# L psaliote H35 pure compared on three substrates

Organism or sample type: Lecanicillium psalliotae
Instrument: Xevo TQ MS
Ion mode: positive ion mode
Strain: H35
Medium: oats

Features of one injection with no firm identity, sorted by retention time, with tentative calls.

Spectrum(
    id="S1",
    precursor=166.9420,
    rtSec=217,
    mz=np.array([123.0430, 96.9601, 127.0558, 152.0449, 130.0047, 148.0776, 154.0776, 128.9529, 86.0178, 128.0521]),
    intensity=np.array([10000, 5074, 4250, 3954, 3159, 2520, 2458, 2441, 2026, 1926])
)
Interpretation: No formula scored well. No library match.

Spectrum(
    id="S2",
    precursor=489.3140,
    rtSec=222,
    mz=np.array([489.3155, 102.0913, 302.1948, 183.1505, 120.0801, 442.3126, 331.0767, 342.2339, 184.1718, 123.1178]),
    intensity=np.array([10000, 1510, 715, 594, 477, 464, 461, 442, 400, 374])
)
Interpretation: Small ions: 123.1178 C9H15+. No formula scored well. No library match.

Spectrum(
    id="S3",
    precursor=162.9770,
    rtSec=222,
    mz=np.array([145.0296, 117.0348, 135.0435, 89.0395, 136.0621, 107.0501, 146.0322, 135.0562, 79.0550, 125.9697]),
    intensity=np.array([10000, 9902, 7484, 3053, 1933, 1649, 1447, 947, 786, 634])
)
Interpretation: No formula scored well. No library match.

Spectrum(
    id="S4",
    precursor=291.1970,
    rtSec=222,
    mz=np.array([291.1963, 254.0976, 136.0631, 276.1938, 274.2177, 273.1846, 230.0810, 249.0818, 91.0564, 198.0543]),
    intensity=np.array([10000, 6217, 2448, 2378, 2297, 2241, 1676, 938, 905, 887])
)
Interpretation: Tentative composition C18H27O3+. The call may need more than this one scan.

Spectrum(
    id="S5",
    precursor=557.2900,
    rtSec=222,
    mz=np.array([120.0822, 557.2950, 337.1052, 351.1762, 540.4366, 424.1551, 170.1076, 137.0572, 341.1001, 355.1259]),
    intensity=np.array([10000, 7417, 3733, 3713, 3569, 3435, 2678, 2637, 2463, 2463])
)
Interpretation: No formula scored well. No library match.

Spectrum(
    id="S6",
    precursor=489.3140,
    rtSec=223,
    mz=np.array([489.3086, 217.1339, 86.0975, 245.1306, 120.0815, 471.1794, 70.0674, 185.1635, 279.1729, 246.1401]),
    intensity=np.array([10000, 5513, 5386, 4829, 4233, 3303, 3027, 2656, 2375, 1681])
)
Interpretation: Small ions: 120.0815 C8H10N+. Possible markers: 120.0815 (phenylalanine immonium). No formula scored well. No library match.

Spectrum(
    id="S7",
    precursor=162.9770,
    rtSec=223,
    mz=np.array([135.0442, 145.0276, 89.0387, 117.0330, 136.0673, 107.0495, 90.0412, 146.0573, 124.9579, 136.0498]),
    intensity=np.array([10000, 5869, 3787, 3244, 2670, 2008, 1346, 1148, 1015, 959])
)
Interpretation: No formula scored well. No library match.

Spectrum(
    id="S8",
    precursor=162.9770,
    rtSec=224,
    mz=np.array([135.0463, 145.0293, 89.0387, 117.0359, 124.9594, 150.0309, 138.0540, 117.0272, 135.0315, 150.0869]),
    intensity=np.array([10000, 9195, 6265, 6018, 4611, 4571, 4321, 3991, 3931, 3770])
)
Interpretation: No formula scored well. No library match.

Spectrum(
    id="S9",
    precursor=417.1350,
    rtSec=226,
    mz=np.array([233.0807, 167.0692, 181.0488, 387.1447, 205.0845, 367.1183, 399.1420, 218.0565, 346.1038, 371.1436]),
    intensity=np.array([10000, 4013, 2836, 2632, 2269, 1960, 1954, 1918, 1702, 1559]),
    ann=["C13H13O4+", "C7H9N3O2+•", "C7H7N3O3+•", "", "C8H9N6O+", "C14H19N6O4S+ (loss of C4H2)", "", "C10H8N3O3+", "", ""]
)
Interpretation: Tentative composition C18H21N6O4S+. Estimated probability 0.57.

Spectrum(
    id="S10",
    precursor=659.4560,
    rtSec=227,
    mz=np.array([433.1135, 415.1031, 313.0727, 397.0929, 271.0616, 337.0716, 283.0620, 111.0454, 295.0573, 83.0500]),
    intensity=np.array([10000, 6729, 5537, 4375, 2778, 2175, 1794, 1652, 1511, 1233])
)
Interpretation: Small ions: 83.0500 C5H7O+. No formula scored well. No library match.

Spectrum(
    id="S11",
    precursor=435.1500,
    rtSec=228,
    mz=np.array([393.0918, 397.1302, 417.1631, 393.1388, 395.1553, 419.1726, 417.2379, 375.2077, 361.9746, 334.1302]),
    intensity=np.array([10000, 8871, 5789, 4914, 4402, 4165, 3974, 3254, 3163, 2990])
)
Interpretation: Precursor loses C2H2O to 393.1388. No formula scored well. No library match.

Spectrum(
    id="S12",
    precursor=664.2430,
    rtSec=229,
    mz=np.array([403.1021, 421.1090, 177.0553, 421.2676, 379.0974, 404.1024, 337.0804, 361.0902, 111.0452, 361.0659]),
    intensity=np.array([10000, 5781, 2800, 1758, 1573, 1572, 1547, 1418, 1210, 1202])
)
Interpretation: Tentative formulas, best first: C34H39N3O9P+ (score 0.13, explains 100%). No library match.

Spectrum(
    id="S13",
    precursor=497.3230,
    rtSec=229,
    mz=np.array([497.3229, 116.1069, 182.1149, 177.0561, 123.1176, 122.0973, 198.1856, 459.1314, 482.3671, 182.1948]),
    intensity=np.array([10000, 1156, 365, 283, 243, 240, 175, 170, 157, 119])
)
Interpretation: Small ions: 123.1176 C9H15+, 122.0973 C8H12N+. No formula scored well. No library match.

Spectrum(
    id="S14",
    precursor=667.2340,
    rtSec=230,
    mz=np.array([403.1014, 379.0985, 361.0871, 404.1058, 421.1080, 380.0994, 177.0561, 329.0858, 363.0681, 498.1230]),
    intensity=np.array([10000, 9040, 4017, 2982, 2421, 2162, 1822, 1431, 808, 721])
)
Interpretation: Tentative composition C33H40NaO13+. The call may need more than this one scan.

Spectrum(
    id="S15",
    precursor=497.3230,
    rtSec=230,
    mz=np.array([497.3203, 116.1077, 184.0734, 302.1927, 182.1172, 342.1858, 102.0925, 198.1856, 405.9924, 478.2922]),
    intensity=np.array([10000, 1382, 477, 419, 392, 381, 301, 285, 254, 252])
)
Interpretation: Small ions: 116.1077 C6H14NO+. No formula scored well. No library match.

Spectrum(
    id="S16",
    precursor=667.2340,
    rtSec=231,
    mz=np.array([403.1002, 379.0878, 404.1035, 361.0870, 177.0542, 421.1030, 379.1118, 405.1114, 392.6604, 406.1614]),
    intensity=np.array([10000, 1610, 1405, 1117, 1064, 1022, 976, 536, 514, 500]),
    ann=["C18H20NaO9+", "C14H19O12+", "", "C25H13O3+", "C10H9O3+", "", "", "", "", ""]
)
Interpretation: Tentative composition C33H40NaO13+. The call may need more than this one scan. Estimated probability 0.56.

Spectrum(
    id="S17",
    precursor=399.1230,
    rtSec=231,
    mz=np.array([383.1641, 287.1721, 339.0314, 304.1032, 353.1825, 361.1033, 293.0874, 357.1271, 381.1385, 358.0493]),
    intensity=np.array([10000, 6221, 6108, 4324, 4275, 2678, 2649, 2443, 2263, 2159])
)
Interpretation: No formula scored well. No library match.

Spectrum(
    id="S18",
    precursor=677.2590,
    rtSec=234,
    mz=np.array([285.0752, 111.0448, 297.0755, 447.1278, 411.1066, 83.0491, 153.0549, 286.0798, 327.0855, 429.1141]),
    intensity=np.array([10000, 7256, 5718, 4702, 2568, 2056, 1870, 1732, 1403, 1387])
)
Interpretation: Small ions: 153.0549 C8H9O3+, 111.0448 C6H7O2+. No formula scored well. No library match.

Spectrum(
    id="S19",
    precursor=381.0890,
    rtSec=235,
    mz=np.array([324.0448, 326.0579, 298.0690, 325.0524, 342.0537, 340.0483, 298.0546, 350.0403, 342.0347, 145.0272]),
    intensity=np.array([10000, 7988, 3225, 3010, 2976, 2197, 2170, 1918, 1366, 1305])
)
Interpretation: Tentative formulas, best first: C18H16F3N2O2S+ (score 0.30, explains 58%). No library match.

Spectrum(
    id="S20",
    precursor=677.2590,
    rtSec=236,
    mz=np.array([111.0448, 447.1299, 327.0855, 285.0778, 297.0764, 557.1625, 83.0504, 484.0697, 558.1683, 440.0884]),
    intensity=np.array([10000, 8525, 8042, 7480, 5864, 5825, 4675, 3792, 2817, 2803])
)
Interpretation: Small ions: 111.0448 C6H7O2+. No formula scored well. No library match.

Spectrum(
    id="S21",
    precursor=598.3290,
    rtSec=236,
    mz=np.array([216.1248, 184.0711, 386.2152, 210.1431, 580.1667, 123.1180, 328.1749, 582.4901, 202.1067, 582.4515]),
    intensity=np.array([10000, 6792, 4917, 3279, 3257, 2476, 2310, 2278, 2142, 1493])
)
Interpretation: No formula scored well. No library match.

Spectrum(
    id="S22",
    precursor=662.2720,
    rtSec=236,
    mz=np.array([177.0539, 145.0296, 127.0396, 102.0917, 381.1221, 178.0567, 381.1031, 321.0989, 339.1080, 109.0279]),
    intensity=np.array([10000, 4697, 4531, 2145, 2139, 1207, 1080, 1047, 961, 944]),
    ann=["C8H7N3O2+•", "C9H5O2+", "C6H7O3+", "C5H12NO+", "C21H19NO6+•", "", "", "C16H17O7+", "C16H19O8+", "C6H5O2+"]
)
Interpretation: Tentative composition C35H40N3O10+. Estimated probability 0.57.

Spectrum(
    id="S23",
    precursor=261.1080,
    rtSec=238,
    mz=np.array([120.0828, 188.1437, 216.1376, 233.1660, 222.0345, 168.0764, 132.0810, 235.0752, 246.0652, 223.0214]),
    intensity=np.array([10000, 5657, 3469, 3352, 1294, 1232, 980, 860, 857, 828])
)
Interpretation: Small ions: 168.0764 C7H10N3O2+. No formula scored well. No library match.

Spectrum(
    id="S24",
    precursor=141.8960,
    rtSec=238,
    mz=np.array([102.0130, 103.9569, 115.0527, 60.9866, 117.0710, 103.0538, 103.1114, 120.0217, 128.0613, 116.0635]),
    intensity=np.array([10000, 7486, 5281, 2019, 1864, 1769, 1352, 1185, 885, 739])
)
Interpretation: No formula scored well. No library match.

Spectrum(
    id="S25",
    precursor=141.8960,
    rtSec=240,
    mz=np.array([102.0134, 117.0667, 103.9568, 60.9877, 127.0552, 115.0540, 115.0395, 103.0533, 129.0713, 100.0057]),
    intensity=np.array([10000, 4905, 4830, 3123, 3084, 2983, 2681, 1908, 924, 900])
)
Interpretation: No formula scored well. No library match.

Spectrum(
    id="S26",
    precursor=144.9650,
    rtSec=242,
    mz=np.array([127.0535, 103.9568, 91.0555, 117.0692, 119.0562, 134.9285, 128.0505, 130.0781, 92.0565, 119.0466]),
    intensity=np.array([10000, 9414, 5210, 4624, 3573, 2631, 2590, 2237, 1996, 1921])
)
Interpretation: No formula scored well. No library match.

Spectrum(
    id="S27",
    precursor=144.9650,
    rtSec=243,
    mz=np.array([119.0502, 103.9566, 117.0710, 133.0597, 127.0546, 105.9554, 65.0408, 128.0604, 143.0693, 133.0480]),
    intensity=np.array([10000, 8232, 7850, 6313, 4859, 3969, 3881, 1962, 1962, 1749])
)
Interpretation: No formula scored well. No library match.

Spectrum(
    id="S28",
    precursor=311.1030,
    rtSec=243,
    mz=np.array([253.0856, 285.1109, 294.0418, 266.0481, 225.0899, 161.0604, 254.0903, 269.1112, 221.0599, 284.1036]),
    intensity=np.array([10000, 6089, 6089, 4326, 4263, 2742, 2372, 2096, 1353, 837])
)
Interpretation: Tentative composition C17H15N2O4+. Much of the strong signal is not assigned to this ion.

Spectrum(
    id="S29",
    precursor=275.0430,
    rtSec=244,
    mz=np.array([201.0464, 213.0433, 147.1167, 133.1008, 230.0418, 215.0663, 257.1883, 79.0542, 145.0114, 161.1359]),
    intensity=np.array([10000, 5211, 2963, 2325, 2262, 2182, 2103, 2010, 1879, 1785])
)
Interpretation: Small ions: 79.0542 C6H7+. No formula scored well. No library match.

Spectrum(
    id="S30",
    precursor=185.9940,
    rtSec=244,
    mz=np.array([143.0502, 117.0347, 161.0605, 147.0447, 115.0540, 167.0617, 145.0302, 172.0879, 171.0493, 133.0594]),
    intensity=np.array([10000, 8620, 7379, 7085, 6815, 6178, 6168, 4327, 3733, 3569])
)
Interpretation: No formula scored well. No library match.
